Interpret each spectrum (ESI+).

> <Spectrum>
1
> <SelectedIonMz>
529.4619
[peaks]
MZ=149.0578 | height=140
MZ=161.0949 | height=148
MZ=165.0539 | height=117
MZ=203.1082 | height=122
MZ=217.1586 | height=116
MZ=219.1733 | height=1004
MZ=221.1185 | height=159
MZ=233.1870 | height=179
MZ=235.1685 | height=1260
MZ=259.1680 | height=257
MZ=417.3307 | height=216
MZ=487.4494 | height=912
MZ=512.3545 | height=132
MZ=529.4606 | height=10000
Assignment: Best ion formula, uncertain: C35H61O3+. Confidence 0.66. RT = 541 s.
Candidates for C35H60O3 [M+H]+, with the chance of each: 12% CCCCCCCCCCCCCCCCCCOC(=O)C=Cc1cc(C(C)(C)C)c(O)c(C(C)(C)C)c1 | 88% other
Peaks: 161.0949 C11H13O+ | 165.0539 C9H9O3+ | 203.1082 C13H15O2+ | 217.1586 C15H21O+ | 219.1733 C15H23O+ | 221.1185 C13H17O3+ | 235.1685 C15H23O2+ | 259.1680 C17H23O2+ | 487.4494 C33H59O2+ | 529.4606 C35H61O3+ (precursor)

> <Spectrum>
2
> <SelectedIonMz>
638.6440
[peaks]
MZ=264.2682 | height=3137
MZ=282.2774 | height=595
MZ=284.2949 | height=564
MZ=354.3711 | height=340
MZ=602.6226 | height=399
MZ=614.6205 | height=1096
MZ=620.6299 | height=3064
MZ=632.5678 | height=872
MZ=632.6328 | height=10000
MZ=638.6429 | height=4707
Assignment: The ion is C41H84NO3+. Some main peaks are unassigned, so the spectrum may be mixed. RT = 537 s

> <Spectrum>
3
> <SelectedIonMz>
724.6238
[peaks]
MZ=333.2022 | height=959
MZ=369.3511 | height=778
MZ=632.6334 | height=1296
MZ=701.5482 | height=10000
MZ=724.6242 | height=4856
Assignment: Ion C47H82NO4+, likely [M+NH4]+ of C47H78O4; structure open. Some main peaks are unassigned, so the spectrum may be mixed. RT = 535 s

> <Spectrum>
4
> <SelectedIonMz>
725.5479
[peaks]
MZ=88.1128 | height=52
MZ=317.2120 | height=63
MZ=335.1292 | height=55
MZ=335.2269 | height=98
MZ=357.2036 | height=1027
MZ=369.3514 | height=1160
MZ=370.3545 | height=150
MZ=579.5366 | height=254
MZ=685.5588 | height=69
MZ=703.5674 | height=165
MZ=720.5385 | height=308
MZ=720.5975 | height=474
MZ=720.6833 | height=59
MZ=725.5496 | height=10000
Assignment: [M+Na]+ of C47H74O4; best candidate, uncertain: CCCCCC(O)C=CC1C(=O)C=CC1CC=CCCCC(=O)OC1CCC2(C)C(=CCC3C2CCC2(C)C(C(C)CCCC(C)C)CCC32)C1. Likely class: Steroids and steroid derivatives. This ion alone may not settle the call. Confidence 0.56. RT = 532 s.
Peaks: 317.2120 C20H29O3+ | 685.5588 C47H73O3+ | 725.5496 C47H74NaO4+ (precursor)

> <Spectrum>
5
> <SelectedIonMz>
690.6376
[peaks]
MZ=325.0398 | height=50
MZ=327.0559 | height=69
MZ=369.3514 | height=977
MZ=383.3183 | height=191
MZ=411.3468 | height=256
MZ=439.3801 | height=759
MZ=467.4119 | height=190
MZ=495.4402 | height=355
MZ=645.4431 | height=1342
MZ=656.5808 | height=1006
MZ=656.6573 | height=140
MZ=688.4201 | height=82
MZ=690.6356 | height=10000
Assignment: The ion is C42H85NNaO4+. This ion alone may not settle the call. Confidence 0.97. RT = 527 s.
Peaks: 383.3183 C23H43O4+ | 439.3801 C27H51O4+ | 467.4119 C29H55O4+ | 690.6356 C42H85NNaO4+ (precursor)

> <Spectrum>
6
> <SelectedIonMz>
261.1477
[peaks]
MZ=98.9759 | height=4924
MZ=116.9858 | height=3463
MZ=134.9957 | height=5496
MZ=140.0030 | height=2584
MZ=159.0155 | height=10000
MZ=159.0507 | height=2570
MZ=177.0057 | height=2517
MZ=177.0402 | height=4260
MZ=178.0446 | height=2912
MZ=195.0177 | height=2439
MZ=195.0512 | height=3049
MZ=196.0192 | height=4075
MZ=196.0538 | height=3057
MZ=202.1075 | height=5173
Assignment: Best ion formula, uncertain: C16H21O3+. This ion alone may not settle the call. Some main peaks are unassigned, so the spectrum may be mixed. RT = 531 s

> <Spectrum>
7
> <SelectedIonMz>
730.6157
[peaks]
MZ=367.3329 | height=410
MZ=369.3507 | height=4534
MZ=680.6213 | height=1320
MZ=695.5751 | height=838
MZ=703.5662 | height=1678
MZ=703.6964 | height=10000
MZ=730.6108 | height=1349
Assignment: The ion is C49H80NO3+. This scan alone may not settle the call. Some main peaks are unassigned, so the spectrum may be mixed. RT = 555 s

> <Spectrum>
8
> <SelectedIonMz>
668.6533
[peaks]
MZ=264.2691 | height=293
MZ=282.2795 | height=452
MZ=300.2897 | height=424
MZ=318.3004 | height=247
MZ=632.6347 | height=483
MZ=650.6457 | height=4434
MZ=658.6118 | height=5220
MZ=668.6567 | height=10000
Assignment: The ion is C42H86NO4+. RT = 524 s

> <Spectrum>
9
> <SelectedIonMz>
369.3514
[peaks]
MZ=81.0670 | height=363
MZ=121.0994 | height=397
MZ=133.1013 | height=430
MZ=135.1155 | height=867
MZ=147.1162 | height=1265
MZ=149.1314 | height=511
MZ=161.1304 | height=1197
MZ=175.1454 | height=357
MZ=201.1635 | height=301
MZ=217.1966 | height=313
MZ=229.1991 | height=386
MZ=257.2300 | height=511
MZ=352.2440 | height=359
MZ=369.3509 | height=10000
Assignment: The ion is C27H45+. Possibly formed in the source. RT = 516 s

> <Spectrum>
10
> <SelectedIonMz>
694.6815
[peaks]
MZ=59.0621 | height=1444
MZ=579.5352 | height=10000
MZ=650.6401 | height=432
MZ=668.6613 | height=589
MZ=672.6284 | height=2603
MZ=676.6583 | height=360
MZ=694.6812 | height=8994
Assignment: Likely inorganic or metal-containing ion. Confidence 0.80. RT = 525 s

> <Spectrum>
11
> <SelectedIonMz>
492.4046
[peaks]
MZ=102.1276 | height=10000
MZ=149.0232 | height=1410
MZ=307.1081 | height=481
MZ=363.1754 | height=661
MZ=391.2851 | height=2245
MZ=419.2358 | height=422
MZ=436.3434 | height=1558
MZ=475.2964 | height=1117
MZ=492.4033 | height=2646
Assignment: Best ion formula, uncertain: C30H54NO4+. Confidence 0.79. RT = 534 s.
Peaks: 102.1276 C6H16N+ | 149.0232 C8H5O3+ | 391.2851 C24H39O4+ | 436.3434 C26H46NO4+ | 492.4033 C30H54NO4+ (precursor)

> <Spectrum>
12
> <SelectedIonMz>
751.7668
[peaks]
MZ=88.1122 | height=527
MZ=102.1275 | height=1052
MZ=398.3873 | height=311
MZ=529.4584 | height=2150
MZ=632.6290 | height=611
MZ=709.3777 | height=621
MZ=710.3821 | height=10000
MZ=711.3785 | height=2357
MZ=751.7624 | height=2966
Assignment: Low-mass fragments fit 102.1275 C6H16N+, 88.1122 C5H14N+. Formula: undetermined. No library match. RT = 542 s

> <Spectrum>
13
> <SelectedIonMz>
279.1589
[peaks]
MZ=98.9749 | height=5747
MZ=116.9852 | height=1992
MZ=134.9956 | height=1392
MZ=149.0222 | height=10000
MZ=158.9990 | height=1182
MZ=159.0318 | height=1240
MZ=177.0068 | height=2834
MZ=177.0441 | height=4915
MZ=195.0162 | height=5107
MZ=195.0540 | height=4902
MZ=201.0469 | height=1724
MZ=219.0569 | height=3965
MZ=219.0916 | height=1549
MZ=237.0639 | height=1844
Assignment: Ion C16H23O4+, likely [M+H]+ of C16H22O4; structure open. Some main peaks are unassigned, so the spectrum may be mixed. RT = 544 s

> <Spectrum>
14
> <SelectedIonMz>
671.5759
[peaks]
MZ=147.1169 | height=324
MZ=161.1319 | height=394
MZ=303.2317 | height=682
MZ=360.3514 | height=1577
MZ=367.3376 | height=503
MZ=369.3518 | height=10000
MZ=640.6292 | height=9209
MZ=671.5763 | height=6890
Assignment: Tentatively the lipid CE 20:5 (C47H74O2, [M+H]+). RT = 557 s

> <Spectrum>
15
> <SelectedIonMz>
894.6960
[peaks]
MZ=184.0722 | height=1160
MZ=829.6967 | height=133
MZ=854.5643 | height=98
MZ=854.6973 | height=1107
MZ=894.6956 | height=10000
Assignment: Ion C52H97NO8P+, likely [M+H]+ of C52H96NO8P; structure open. Confidence 0.82. RT = 523 s.
Peaks: 184.0722 C5H15NO4P+ | 894.6956 C52H97NO8P+ (precursor)

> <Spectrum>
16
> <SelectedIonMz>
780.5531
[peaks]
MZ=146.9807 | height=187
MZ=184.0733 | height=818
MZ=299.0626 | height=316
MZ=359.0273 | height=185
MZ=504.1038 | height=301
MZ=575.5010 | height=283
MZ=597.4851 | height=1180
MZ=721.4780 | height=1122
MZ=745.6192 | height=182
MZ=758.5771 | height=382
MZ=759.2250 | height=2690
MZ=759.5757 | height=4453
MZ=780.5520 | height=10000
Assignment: Best ion formula, uncertain: C44H79NO8P+. RT = 520 s

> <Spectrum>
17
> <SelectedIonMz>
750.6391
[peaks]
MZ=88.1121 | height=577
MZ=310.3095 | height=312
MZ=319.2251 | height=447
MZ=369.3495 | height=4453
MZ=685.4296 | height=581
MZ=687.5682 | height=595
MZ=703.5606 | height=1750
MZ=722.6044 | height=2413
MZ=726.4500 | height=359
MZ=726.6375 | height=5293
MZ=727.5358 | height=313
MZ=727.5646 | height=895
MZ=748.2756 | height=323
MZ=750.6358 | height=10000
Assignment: Precursor loses C2H4 to 722.6044. Low-mass fragments fit 88.1121 C5H14N+. Formula candidates: C49H84NO4+ 0.40. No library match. RT = 517 s

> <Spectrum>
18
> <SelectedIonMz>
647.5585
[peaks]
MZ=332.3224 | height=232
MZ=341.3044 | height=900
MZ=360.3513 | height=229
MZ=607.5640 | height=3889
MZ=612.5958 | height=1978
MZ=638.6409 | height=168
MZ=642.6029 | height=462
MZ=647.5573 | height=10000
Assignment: Best ion formula, uncertain: C39H76NaO5+. RT = 537 s.
Peaks: 341.3044 C21H41O3+ | 647.5573 C39H76NaO5+ (precursor)

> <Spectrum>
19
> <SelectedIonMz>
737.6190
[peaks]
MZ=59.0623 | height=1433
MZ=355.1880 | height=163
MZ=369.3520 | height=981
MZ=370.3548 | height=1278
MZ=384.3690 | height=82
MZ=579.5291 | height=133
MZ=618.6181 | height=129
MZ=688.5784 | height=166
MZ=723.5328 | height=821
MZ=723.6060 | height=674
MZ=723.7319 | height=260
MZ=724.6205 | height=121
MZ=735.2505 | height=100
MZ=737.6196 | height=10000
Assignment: Best ion formula, uncertain: C47H81N2O4+. This ion alone may not settle the call. Confidence 0.89. RT = 528 s.
Peaks: 355.1880 C22H27O4+ | 369.3520 C27H45+ | 579.5291 C39H67N2O+ | 723.6060 C46H79N2O4+ | 737.6196 C47H81N2O4+ (precursor)

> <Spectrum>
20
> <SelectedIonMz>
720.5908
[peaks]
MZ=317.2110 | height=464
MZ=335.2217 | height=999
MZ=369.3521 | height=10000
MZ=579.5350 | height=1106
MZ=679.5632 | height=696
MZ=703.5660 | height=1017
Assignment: [M+NH4]+ of C47H74O4; best candidate, uncertain: CCCCCC(O)C=CC1C(=O)C=CC1CC=CCCCC(=O)OC1CCC2(C)C(=CCC3C2CCC2(C)C(C(C)CCCC(C)C)CCC32)C1. Likely class: Steroids and steroid derivatives. Confidence 0.61. RT = 532 s.
Candidates for C47H74O4 [M+NH4]+, with the chance of each: 61% CCCCCC(O)C=CC1C(=O)C=CC1CC=CCCCC(=O)OC1CCC2(C)C(=CCC3C2CCC2(C)C(C(C)CCCC(C)C)CCC32)C1 | 39% other
Peaks: 317.2110 C20H29O3+ | 335.2217 C20H31O4+ | 369.3521 C27H45+ | 579.5350 C37H71O4+ | 679.5632 C45H75O4+ | 703.5660 C47H75O4+

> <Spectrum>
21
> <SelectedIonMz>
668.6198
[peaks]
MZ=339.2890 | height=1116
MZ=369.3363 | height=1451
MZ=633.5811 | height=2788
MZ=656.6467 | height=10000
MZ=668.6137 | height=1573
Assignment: The ion is C41H82NO5+. Some main peaks are unassigned, so the spectrum may be mixed. RT = 539 s

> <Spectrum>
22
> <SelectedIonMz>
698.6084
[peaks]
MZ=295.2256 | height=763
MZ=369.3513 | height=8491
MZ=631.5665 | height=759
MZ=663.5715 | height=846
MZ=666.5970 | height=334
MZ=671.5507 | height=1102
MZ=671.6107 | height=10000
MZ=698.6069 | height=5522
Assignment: The ion is C45H80NO4+. RT = 516 s

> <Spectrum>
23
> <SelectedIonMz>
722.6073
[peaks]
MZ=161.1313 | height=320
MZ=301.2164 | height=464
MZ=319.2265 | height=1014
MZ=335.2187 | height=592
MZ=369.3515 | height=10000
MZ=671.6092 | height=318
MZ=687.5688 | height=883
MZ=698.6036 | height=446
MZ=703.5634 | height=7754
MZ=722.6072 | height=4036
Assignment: Ion C47H80NO4+, likely [M+NH4]+ of C47H76O4; structure open. Confidence 0.86. RT = 517 s.
Peaks: 301.2164 C20H29O2+ | 319.2265 C20H31O3+ | 369.3515 C27H45+ | 687.5688 C47H75O3+ | 722.6072 C47H80NO4+ (precursor)

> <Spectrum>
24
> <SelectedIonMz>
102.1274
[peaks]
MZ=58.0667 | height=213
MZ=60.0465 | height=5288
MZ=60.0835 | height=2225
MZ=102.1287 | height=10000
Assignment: Best ion formula, uncertain: C6H16N+. RT = 526 s

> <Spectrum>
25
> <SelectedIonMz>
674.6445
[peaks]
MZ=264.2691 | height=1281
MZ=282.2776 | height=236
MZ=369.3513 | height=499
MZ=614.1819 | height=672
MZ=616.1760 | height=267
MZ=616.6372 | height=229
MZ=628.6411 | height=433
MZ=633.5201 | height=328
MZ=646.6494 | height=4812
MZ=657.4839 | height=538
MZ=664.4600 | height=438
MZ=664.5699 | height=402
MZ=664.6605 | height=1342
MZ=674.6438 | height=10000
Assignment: Probably Cer 42:0;O2, C42H85NO3, as [M+Na]+. This ion alone may not settle the call. Confidence 0.79. RT = 551 s.
Peaks: 264.2691 C18H34N+ | 282.2776 C18H36NO+ | 628.6411 C41H83NNaO+ | 646.6494 C41H85NNaO2+ | 674.6438 C42H85NNaO3+ (precursor)

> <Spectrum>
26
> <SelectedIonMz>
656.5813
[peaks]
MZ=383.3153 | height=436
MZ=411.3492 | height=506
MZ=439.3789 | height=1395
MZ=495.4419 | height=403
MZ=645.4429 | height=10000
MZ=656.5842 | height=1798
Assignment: The ion is C39H78NO6+. Some main peaks are unassigned, so the spectrum may be mixed. RT = 527 s

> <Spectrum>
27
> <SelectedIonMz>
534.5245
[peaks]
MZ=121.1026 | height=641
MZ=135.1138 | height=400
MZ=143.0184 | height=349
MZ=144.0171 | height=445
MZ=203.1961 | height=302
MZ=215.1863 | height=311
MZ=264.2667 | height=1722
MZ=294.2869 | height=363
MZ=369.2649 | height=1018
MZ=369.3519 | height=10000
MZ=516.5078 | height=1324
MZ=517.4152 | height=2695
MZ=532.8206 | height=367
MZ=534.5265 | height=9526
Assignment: Best ion formula, uncertain: C35H68NO2+. Some main peaks are unassigned, so the spectrum may be mixed. RT = 516 s

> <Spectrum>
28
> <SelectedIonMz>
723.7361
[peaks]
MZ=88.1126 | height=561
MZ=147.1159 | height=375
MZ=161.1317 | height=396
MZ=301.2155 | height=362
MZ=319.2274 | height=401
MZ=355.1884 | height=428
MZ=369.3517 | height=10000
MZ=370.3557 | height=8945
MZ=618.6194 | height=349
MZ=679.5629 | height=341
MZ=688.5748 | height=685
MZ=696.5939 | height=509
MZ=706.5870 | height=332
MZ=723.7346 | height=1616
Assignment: Formula candidates: C46H95N2O3+ 0.57. If right, neutral C46H94N2O3, [M+H]+. Assuming C46H95N2O3+: peaks explained: 369.3517 C27H45+, 88.1126 C5H14N+. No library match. RT = 528 s

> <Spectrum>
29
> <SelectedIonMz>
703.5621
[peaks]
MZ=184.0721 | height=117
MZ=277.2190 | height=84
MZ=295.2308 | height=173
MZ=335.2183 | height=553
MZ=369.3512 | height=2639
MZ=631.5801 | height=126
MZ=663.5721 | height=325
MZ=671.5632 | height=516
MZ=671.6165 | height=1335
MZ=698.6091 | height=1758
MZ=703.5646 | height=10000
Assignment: Best ion formula, uncertain: C45H76NaO4+. RT = 516 s

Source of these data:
Organism or sample type: Mus musculus
Preparation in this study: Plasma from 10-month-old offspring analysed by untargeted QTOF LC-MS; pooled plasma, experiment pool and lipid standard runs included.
Sample: time: 10 months; material: plasma; treatment: maternal Mediterranean high-fat diet, no BPA
Dataset: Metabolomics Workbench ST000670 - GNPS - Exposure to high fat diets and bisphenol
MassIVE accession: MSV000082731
